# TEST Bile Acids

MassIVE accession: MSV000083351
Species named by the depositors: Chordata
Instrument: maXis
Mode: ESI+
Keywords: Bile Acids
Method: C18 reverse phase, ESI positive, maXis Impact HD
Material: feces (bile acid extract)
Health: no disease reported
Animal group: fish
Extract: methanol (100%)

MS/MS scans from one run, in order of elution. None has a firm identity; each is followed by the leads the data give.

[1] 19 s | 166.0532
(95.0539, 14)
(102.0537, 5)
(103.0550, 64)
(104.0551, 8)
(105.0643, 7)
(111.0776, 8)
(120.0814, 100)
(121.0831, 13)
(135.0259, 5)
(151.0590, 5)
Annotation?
Best ion formula, uncertain: C5H12NO3S+. The call may need more than this one scan. Some main peaks are unassigned, so the spectrum may be mixed.

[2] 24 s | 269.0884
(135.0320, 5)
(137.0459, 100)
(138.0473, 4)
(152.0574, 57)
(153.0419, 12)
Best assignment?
Likely Inosine, O=c1nc[nH]c2c1ncn2C1OC(CO)C(O)C1O (C10H12N4O5, [M+H]+). Estimated probability 0.80.
Assigned peaks: 137.0459: C5H5N4O+ (*n1cnc2c(=O)nc[nH]c21) | 152.0574: C7H8N2O2+• | 153.0419: C7H7NO3+•
Structure candidates for C10H12N4O5 [M+H]+, most likely first: Inosine, O=c1nc[nH]c2c1ncn2C1OC(CO)C(O)C1O, p=80% | Allopurinol riboside, OCC1OC(n2ncc3c(O)ncnc32)C(O)C1O, p=4% | something else, p=16%

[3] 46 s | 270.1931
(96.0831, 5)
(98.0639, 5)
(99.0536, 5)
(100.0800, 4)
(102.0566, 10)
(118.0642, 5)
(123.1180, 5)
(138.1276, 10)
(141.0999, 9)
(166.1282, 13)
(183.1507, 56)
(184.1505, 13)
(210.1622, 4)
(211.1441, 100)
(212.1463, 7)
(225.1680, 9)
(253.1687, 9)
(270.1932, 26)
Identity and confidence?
Likely formula C12H23N5O2 ([M+H]+, ion C12H24N5O2+). A better scan would help confirm this. Estimated probability 0.76.
Assigned peaks: 118.0642: C8H8N+ loss of C4H16N4O2 | 138.1276: C9H16N+ loss of C3H8N4O2 | 211.1441: C11H19N2O2+ loss of CH5N3 | 270.1932: precursor
Structure candidates for C12H23N5O2 [M+H]+, most likely first: cyclo(L-Leu-Arg), CC(C)CC1NC(=O)C(CCCNC(=N)N)NC1=O, p=31% | CCC(C)C1NC(=O)C(CCCNC(=N)N)NC1=O (in silico), p=4% | something else, p=65%

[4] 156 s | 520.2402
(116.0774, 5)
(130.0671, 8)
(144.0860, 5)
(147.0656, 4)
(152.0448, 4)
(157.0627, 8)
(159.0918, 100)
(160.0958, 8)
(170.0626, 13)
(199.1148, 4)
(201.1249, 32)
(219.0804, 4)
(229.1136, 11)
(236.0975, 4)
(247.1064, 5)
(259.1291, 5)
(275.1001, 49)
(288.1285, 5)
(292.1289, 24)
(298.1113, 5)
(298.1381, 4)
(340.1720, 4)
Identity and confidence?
Best ion formula, uncertain: C24H34N5O8+. Estimated probability 0.56.
Assigned peaks: 159.0918: C10H11N2+ | 229.1136: C5H17N4O6+ | 259.1291: C11H19N2O5+ | 292.1289: C14H18N3O4+

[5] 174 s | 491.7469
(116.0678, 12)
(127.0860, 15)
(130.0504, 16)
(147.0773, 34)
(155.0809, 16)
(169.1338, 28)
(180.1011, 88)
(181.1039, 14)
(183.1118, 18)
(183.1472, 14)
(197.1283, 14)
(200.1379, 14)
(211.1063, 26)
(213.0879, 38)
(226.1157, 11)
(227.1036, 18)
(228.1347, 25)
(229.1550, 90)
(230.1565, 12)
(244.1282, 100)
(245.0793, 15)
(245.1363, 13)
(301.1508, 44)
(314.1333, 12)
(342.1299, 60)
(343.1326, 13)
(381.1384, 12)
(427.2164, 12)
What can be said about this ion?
By mass alone: 169.1338 C9H17N2O+, 130.0504 C5H8NO3+. No confident formula. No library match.

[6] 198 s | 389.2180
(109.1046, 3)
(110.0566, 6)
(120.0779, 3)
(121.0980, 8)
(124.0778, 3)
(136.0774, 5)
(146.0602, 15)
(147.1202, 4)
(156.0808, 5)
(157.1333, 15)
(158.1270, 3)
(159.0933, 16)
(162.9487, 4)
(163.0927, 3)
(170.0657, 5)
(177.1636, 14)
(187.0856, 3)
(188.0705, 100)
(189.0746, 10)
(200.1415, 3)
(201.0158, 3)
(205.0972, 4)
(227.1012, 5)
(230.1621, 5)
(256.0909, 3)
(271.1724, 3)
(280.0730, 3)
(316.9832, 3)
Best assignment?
[M+H]+ of C20H28N4O4; a weak lead is CC(C)CC(NC(=O)C(C)N)C(=O)NC(Cc1c[nH]c2ccccc12)C(=O)O or something close to it. Estimated probability 0.52.
Assigned peaks: 121.0980: C4H13N2O2+ | 146.0602: C9H8NO+ | 156.0808: C11H10N+ | 157.1333: C8H17N2O+ | 177.1636: C13H21+ | 188.0705: C11H10NO2+
Structure candidates for C20H28N4O4 [M+H]+, most likely first: CC(C)CC(NC(=O)C(C)N)C(=O)NC(Cc1c[nH]c2ccccc12)C(=O)O, p=31% | CCC(C)C(NC(=O)C(C)N)C(=O)NC(Cc1c[nH]c2ccccc12)C(=O)O, p=4% | something else, p=65%

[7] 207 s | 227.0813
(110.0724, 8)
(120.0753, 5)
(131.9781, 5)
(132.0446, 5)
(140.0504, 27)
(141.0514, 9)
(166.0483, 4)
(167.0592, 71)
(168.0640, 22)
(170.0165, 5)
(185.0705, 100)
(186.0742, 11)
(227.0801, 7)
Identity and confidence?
Best ion formula, uncertain: C13H11N2O2+. The call may need more than this one scan. Estimated probability 0.81.
Assigned peaks: 132.0446: C8H6NO+ loss of C5H5NO | 140.0504: C10H6N+ loss of C3H5NO2 | 185.0705: C11H9N2O+ loss of C2H2O | 227.0801: precursor
Structure candidates for C13H10N2O2 [M+H]+, most likely first: methyl 9H-pyrido[3,4-b]indole-3-carboxylate, COC(=O)c1cc2c(cn1)[nH]c1ccccc12, p=52% | COC(=O)c1nccc2c1[nH]c1ccccc12, p=6% | something else, p=42%

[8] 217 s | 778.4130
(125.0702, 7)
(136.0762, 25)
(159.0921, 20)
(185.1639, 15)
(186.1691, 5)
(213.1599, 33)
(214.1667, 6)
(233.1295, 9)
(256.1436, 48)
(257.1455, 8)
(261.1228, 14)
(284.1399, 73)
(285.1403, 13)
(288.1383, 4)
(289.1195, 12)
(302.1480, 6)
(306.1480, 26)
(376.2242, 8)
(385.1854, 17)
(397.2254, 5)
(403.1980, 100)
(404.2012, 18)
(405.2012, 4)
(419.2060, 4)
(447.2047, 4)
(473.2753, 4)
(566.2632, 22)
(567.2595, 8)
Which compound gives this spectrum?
[M+H]+ of C40H55N7O9; a weak lead is CCC(C)C(N)C(=O)NC(C(=O)NC(Cc1ccc(O)cc1)C(=O)N1CCCC1C(=O)NC(Cc1c[nH]c2ccccc12)C(=O)NC(C(=O)O)C(C)O)C(C)C or something close to it. Estimated probability 0.52.
Assigned peaks: 125.0702: C6H9N2O+ | 136.0762: C8H10NO+ | 159.0921: C10H11N2+ | 185.1639: C10H21N2O+ | 213.1599: C11H21N2O2+ | 214.1667: C9H20N5O+ | 256.1436: C15H18N3O+ | 261.1228: C14H17N2O3+ | 284.1399: C16H18N3O2+ | 306.1480: C20H20NO2+ | 567.2595: C32H39O9+
Structure candidates for C40H55N7O9 [M+H]+, most likely first: CCC(C)C(N)C(=O)NC(C(=O)NC(Cc1ccc(O)cc1)C(=O)N1CCCC1C(=O)NC(Cc1c[nH]c2ccccc12)C(=O)NC(C(=O)O)C(C)O)C(C)C, p=23% | something else, p=77%
